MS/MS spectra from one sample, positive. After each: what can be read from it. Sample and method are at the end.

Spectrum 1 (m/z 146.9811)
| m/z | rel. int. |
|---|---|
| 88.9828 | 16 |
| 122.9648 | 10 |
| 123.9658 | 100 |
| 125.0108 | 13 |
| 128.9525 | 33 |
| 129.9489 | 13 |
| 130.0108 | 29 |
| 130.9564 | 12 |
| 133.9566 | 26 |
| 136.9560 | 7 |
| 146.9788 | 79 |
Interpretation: Likely inorganic or metal-containing ion. (p = 0.80). Retention time: 1.9 min.

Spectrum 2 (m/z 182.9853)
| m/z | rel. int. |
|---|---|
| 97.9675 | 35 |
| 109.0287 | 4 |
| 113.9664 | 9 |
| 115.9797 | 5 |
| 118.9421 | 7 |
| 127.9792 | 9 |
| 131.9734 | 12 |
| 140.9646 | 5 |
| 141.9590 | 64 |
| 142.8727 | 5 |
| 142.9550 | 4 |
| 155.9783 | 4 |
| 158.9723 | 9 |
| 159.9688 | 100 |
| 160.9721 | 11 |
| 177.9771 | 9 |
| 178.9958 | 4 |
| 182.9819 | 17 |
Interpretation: Likely inorganic or metal-containing ion. (p = 0.80). Retention time: 1.9 min.

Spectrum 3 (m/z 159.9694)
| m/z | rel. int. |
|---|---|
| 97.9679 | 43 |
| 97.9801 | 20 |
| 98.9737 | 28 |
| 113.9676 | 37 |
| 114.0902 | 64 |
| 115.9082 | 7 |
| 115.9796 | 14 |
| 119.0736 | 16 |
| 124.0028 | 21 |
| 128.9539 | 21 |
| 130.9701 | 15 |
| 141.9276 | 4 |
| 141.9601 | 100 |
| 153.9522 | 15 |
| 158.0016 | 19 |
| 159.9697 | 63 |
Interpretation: Best ion formula, uncertain: C4H2NO4S+. This scan alone may not settle the call. Retention time: 2.0 min.

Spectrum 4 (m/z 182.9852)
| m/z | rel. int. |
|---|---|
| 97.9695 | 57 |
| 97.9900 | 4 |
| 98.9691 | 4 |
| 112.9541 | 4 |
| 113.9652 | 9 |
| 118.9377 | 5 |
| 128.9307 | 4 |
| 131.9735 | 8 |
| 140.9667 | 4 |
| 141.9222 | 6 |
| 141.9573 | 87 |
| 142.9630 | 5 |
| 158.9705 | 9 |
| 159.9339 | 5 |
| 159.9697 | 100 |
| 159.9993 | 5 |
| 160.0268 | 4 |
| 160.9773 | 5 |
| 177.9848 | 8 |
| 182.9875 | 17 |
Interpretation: Likely inorganic or metal-containing ion. (p = 0.80). Retention time: 2.0 min.

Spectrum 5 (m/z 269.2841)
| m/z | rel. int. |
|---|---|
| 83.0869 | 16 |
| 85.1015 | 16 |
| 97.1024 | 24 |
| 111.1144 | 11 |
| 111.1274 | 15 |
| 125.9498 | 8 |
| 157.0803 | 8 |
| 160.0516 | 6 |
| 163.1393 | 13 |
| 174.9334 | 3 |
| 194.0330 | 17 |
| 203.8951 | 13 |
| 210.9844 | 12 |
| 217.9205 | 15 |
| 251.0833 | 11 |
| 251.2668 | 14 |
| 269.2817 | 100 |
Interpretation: Composition C18H37O+; not identified further. Retention time: 2.0 min.

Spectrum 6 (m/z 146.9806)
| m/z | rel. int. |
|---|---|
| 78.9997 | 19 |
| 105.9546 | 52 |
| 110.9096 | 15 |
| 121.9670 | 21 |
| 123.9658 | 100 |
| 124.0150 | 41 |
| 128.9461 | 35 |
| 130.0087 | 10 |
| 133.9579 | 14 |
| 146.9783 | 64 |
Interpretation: Likely inorganic or metal-containing ion. (p = 0.80). Retention time: 2.0 min.

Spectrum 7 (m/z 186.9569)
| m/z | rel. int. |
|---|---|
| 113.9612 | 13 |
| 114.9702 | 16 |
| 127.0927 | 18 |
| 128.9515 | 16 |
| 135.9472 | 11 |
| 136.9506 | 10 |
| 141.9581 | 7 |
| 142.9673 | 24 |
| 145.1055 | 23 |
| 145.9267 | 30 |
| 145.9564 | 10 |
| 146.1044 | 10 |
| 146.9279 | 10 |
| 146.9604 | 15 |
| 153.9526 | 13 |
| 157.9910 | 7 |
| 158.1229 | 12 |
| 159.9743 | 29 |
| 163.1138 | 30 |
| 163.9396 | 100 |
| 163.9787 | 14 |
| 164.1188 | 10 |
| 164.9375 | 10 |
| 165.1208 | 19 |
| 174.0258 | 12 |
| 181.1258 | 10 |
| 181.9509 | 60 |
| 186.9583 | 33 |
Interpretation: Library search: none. No confident formula. Precursor loses CO2 to 142.9673. Retention time: 2.0 min.

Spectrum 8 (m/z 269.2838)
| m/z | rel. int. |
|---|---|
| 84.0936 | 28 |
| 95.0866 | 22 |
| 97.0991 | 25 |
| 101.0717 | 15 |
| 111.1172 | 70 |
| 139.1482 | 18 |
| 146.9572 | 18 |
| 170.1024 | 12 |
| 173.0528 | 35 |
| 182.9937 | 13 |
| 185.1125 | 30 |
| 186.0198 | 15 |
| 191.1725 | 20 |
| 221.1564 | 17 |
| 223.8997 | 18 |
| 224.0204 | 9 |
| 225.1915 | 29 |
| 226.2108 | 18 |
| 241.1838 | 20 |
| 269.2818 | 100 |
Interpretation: A weak lead: FOH 18:1, C18H36O, [M+H]+. Much of the strong signal is not assigned to this ion. Retention time: 2.0 min.

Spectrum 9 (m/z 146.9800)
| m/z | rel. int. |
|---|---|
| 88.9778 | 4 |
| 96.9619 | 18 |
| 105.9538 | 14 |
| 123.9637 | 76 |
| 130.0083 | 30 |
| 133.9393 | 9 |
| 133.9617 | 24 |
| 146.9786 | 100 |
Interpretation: Likely inorganic or metal-containing ion. (p = 0.80). Retention time: 2.0 min.

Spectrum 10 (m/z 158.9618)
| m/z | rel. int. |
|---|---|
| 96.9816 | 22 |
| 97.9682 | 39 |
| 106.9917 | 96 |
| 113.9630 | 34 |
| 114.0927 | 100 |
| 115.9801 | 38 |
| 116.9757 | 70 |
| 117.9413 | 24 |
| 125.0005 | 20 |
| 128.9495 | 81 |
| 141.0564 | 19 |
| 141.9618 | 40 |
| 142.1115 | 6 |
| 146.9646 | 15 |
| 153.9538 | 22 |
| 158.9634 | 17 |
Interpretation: Likely inorganic or metal-containing ion. (p = 0.80). Retention time: 2.0 min.

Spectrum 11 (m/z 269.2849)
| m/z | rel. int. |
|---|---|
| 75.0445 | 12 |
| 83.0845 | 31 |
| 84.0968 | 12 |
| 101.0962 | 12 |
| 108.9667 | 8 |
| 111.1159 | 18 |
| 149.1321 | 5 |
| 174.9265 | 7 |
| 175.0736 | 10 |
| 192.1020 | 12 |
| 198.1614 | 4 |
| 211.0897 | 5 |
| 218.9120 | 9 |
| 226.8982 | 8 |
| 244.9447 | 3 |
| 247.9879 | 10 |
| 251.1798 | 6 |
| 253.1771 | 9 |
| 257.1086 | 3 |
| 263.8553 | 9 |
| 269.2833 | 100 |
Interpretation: A weak lead: FOH 18:1, C18H36O, [M+H]+. Retention time: 2.0 min.

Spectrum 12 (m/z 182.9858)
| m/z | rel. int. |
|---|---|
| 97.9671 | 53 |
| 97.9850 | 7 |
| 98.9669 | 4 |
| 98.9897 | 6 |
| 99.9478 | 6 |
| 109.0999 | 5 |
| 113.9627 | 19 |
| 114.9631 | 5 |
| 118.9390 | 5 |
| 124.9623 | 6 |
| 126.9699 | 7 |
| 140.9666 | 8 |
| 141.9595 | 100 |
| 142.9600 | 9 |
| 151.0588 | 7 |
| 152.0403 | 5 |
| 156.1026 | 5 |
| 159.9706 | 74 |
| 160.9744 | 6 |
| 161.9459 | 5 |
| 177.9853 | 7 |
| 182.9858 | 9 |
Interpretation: Likely inorganic or metal-containing ion. (p = 0.80). Retention time: 2.0 min.

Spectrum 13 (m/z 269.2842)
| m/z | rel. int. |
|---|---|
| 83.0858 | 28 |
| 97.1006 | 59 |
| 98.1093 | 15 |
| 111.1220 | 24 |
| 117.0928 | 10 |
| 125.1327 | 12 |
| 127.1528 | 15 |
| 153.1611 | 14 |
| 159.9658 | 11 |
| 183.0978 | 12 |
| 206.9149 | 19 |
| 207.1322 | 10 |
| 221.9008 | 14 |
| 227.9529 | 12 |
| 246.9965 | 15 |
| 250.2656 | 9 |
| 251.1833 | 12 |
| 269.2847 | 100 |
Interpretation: A weak lead: FOH 18:1, C18H36O, [M+H]+. Retention time: 2.0 min.

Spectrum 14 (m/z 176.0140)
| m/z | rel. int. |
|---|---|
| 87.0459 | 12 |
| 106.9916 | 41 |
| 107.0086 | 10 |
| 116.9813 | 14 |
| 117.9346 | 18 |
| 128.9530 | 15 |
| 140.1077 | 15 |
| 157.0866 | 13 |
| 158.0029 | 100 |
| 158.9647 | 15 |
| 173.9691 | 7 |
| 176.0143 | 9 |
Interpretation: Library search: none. No confident formula. Precursor loses H2O to 158.0029. Retention time: 2.0 min.

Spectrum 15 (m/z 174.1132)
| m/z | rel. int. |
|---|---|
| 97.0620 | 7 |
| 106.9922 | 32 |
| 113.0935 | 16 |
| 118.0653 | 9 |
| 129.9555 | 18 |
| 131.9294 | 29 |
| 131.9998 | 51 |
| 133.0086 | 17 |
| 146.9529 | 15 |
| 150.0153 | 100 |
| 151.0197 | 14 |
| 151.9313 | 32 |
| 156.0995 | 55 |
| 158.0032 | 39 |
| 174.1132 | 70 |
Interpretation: Best ion formula, uncertain: C8H16NO3+. Much of the strong signal is not assigned to this ion. Retention time: 2.1 min.

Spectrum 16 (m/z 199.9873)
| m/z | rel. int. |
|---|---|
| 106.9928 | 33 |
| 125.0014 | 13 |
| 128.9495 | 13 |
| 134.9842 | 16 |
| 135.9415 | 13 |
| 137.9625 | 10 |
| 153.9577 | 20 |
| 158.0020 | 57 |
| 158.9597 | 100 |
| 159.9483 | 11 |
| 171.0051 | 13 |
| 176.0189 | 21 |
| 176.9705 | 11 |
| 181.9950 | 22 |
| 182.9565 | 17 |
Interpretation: Likely inorganic or metal-containing ion. This scan alone may not settle the call. (p = 0.77). Retention time: 2.1 min.

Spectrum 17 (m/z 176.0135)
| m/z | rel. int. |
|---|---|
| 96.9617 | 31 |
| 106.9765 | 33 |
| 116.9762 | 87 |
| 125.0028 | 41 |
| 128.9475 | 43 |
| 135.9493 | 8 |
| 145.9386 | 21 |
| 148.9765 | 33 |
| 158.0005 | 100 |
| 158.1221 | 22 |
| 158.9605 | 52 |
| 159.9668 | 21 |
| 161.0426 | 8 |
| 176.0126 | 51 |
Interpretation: Likely iron adduct ion: FeC5H12O3+. This scan alone may not settle the call. (p = 0.72). Retention time: 2.1 min.

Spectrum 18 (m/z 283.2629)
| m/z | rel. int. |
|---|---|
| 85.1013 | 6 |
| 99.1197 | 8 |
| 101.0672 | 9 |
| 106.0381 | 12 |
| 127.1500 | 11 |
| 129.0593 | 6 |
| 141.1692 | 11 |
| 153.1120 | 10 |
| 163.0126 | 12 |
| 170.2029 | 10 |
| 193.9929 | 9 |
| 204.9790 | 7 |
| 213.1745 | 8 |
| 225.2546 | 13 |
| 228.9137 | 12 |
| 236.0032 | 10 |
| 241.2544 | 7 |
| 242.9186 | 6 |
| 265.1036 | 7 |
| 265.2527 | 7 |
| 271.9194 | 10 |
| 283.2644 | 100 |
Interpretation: Best ion formula, uncertain: C18H35O2+. Retention time: 2.1 min.

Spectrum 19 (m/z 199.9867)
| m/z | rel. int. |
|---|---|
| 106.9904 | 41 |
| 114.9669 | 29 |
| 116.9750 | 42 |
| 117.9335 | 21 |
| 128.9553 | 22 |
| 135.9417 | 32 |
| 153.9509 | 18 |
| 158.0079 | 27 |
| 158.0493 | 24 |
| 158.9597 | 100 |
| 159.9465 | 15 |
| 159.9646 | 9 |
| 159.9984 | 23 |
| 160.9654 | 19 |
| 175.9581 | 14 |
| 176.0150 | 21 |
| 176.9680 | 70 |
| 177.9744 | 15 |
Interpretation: Likely inorganic or metal-containing ion. This scan alone may not settle the call. (p = 0.64). Retention time: 2.1 min.

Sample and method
Mass spectrometer: maXis
Run type: blank
Method: C18 reverse phase, ESI positive, maXis
Project: Children Saliva
Tags: Saliva Childhood Caries Health
